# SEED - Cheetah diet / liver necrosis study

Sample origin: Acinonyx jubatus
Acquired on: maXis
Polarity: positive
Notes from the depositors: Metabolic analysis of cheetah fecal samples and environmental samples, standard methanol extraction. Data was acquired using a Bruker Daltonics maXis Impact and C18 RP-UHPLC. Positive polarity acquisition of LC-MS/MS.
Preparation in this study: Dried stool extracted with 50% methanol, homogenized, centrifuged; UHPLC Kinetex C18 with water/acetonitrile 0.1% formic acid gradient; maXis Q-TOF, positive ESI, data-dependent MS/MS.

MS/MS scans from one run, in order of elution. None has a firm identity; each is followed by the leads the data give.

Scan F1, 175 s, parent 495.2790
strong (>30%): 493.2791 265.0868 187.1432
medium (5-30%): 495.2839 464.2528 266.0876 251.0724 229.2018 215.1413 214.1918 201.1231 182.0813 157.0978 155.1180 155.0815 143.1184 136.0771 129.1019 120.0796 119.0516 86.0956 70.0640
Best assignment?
By mass alone: 155.1180 C8H15N2O+, 155.0815 C7H11N2O2+, 129.1019 C6H13N2O+, 86.0956 C5H12N+. Commonly read as 86.0956 (leucine or isoleucine immonium), though other structures fit.

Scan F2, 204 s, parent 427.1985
strong (>30%): 120.0807 [C8H10N+]
medium (5-30%): 393.1421 235.1309 234.1236 [C12H16N3O2+] 217.0992 216.1246 [C13H16N2O+•] 216.0673 [C15H8N2+•] 200.0708 [C12H10NO2+] 189.1020 [C11H13N2O+] 188.0724 175.0866 [C10H11N2O+] 172.0760 [C11H10NO+] 166.0858 [C9H12NO2+] 159.0635 142.0690 140.0686 136.0738 131.0712 130.0641 [C9H8N+] 103.0524 86.0955 [C5H12N+] 72.0805 [C4H10N+]
What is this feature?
Ion C22H27N4O5+, likely [M+H]+ of C22H26N4O5; structure open.
Possible structures for C22H26N4O5 [M+H]+ (probability): 0.34 Phe-Asn-Phe, NC(=O)CC(NC(=O)C(N)Cc1ccccc1)C(=O)NC(Cc1ccccc1)C(=O)O; 0.24 Asn-Phe-Phe, NC(=O)CC(N)C(=O)NC(Cc1ccccc1)C(=O)NC(Cc1ccccc1)C(=O)O; 0.42 not listed

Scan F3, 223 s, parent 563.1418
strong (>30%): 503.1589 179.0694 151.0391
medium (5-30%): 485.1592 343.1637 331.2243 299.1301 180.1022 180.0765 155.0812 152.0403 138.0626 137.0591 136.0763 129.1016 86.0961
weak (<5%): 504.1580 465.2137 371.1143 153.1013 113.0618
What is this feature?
By mass alone: 155.0812 C7H11N2O2+, 86.0961 C5H12N+.
